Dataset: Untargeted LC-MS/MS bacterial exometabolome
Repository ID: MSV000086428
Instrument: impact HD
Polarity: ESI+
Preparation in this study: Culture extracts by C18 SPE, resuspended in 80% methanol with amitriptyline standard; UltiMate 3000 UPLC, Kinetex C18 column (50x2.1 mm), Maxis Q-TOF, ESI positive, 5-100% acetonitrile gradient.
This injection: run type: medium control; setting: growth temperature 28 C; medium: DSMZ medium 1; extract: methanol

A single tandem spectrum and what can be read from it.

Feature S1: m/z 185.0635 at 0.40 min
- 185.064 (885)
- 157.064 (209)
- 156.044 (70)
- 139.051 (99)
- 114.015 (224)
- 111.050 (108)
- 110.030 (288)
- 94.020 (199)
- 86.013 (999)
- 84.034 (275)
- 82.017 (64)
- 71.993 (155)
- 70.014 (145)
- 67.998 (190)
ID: Mass differences fit C2H5NO2 to 110.030. Formula: undetermined. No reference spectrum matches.
